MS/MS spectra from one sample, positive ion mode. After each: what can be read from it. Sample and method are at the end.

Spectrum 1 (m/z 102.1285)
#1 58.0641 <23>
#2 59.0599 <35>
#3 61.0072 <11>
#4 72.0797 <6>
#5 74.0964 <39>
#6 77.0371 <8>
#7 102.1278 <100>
Precursor loses C2H4 to 74.0964. Small ions: 74.0964 C4H12N+. Eluted at 1170 s.

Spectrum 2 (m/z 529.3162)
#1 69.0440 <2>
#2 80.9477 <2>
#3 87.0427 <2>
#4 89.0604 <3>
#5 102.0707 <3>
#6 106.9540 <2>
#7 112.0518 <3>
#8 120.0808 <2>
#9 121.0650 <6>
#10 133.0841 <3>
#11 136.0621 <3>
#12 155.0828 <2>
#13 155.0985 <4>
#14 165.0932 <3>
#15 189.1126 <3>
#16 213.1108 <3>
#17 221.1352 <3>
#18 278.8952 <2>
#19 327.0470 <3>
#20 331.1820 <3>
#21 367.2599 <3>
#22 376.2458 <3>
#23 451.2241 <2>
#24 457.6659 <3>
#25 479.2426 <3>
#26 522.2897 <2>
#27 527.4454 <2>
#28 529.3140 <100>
Small ions: 136.0621 C5H6N5+, 121.0650 C8H9O+, 120.0808 C8H10N+. Eluted at 1035 s.

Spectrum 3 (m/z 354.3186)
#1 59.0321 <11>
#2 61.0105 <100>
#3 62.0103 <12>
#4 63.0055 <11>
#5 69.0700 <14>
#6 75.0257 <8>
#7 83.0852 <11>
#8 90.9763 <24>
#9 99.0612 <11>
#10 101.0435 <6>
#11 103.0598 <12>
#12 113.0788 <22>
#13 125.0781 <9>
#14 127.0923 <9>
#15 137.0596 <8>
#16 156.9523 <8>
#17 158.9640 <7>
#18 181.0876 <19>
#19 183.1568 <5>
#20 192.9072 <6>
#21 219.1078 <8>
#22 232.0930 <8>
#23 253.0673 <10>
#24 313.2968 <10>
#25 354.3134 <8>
Small ions: 83.0852 C6H11+, 69.0700 C5H9+. Eluted at 1026 s.

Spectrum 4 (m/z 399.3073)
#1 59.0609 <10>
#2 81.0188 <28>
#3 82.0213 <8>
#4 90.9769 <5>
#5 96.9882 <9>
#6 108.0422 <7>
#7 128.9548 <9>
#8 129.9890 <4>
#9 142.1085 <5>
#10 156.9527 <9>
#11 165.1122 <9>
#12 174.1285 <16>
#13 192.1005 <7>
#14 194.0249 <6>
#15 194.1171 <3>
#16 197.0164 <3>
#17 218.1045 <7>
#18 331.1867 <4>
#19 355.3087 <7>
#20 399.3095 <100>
Small ions: 165.1122 C7H17O4+, 142.1085 C5H12N5+, 59.0609 C2H7N2+. Eluted at 1287 s.

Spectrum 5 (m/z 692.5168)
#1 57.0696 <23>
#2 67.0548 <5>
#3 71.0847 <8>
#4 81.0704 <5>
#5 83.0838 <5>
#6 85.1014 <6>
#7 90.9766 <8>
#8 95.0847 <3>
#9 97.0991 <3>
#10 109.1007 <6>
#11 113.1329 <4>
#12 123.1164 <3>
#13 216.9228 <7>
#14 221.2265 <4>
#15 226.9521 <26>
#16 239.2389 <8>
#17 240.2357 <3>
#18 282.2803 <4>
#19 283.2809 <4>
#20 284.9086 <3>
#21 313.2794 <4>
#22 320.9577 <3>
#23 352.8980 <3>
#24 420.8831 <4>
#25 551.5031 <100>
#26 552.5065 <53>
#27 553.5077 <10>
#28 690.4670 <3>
Small ions: 109.1007 C8H13+, 85.1014 C6H13+, 57.0696 C4H9+. Eluted at 1216 s.

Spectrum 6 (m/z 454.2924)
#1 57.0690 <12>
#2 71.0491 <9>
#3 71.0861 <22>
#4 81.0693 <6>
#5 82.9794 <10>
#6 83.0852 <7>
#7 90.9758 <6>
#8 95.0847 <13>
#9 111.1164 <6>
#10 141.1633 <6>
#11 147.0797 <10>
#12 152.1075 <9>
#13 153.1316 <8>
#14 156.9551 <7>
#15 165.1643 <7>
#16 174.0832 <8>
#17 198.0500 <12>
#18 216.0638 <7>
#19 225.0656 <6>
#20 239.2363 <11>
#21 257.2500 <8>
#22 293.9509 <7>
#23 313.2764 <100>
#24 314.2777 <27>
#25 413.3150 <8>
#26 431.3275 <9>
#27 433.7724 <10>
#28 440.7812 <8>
Composition C21H45NO7P+; not identified further. Eluted at 981 s.

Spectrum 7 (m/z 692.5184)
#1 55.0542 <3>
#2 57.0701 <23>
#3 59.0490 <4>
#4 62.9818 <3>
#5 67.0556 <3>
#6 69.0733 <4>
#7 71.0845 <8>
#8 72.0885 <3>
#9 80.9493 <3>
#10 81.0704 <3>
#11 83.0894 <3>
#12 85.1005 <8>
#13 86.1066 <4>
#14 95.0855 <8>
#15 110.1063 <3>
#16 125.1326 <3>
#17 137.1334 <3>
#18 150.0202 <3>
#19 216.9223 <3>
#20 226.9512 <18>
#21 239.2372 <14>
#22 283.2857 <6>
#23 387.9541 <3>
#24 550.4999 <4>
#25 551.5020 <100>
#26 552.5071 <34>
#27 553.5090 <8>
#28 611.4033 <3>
Precursor loses C2H8NO4P to 551.5020. Small ions: 95.0855 C7H11+, 57.0701 C4H9+. Eluted at 1163 s.

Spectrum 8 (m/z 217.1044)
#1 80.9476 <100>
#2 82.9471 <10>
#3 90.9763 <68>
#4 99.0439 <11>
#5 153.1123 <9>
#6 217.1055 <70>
Likely inorganic or metal-containing ion. Eluted at 1260 s.

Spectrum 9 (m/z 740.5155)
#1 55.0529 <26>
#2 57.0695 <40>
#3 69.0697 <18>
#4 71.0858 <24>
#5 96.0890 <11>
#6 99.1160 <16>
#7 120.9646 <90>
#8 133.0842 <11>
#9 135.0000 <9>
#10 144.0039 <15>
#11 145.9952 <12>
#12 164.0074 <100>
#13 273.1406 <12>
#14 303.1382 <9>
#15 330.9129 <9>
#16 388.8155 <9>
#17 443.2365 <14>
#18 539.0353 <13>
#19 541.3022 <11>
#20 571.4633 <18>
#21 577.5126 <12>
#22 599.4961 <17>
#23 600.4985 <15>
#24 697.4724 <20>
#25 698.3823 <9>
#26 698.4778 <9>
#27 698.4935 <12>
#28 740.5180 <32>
Precursor loses C2H8NO4P to 599.4961. Small ions: 71.0858 C5H11+, 69.0697 C5H9+, 57.0695 C4H9+. Eluted at 990 s.

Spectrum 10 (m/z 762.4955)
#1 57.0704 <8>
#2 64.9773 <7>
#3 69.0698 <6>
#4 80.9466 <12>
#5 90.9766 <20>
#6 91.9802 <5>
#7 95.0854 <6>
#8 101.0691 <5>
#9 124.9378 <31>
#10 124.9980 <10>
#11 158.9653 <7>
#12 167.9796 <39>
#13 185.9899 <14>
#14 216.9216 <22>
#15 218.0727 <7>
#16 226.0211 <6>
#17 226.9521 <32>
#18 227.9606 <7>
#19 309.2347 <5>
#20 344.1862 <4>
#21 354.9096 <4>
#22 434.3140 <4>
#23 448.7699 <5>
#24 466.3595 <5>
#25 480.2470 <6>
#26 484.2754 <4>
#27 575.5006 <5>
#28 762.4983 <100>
Small ions: 95.0854 C7H11+, 69.0698 C5H9+, 57.0704 C4H9+. Eluted at 1270 s.

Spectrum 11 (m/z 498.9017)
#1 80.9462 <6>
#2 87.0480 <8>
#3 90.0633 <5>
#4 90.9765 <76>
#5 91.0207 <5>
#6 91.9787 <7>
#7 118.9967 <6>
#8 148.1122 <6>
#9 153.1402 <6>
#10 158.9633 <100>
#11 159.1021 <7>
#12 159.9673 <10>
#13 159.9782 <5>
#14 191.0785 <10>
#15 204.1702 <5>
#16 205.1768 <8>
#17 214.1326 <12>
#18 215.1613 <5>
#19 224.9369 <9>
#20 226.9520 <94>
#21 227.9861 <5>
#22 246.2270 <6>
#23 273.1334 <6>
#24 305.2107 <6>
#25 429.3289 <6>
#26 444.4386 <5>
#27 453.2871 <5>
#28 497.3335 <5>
Reads as salt cluster ion (C7H3O10F6Na6+). Eluted at 1271 s.

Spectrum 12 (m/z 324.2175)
#1 56.0484 <19>
#2 56.0576 <10>
#3 67.0536 <12> = C5H7+
#4 68.9960 <17>
#5 69.0699 <10> = C5H9+
#6 74.0242 <17> = C2H4NO2+
#7 74.0596 <40> = C3H8NO+
#8 79.0537 <52> = C6H7+
#9 81.0693 <11> = C6H9+
#10 83.0855 <13> = C6H11+
#11 85.0274 <15>
#12 87.0803 <10> = C5H11O+
#13 91.0555 <11>
#14 93.0709 <28>
#15 94.0738 <13>
#16 95.0850 <15> = C7H11+
#17 102.0551 <100> = C4H8NO2+
#18 107.0862 <11> = C8H11+
#19 111.0441 <10> = C6H7O2+
#20 111.0816 <10>
#21 121.1023 <16>
#22 135.1197 <21>
#23 160.1239 <10> = C12H16+•
#24 163.1467 <31>
#25 177.1620 <26>
#26 181.1595 <23> = C12H21O+
#27 205.1601 <10>
#28 223.1677 <22>
Likely formula C18H29NO4 ([M+H]+, ion C18H30NO4+). Likely class: Carboxylic acids and derivatives. A better scan would help confirm this. Eluted at 914 s.

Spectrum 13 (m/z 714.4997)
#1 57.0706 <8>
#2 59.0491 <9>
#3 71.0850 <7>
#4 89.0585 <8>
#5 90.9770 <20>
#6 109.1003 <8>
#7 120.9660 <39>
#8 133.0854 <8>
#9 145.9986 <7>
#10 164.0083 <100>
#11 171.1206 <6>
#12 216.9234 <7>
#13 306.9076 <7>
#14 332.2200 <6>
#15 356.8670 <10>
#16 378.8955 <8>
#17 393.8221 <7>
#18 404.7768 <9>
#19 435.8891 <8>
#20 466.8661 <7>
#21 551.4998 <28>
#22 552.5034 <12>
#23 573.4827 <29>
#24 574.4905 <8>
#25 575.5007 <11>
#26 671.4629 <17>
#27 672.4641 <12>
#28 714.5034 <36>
Precursor loses C2H8NO4P to 573.4827. Small ions: 71.0850 C5H11+, 59.0491 C3H7O+. Eluted at 1185 s.

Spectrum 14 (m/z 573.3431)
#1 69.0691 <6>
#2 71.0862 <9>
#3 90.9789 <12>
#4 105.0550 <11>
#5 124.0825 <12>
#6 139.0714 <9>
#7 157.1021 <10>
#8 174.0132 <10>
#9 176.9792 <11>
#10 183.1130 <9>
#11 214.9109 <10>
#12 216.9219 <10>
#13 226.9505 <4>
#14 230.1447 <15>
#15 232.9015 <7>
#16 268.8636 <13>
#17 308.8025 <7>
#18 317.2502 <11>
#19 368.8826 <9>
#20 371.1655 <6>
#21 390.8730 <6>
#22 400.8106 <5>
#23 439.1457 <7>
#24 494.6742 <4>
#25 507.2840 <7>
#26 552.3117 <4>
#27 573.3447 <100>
Small ions: 105.0550 C4H9O3+, 71.0862 C5H11+. Eluted at 1033 s.

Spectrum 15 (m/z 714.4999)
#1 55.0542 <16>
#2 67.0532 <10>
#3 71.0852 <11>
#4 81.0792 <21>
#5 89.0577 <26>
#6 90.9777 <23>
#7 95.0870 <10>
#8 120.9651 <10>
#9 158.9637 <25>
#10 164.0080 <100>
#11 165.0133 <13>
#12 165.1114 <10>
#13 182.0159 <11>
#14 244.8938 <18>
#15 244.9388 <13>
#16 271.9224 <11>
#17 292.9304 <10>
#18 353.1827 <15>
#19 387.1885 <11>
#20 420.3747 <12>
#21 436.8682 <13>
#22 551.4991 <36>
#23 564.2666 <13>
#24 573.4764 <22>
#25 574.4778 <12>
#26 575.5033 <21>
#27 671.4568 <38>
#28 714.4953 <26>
Small ions: 71.0852 C5H11+, 55.0542 C4H7+. Eluted at 1218 s.

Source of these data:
Source: Pseudomonas aeruginosa
Instrument: timsTOF Pro
Preparation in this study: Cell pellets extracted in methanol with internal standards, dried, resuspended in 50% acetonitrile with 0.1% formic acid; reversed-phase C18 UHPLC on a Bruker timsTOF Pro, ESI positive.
Sample metadata: medium: LB medium; extract: methanol; method: reversed-phase C18 LC-MS, ESI positive, timsTOF Pro; time: grown to OD600 about 2; strain: isolate MHH16798; material: bacterial cell pellet
Data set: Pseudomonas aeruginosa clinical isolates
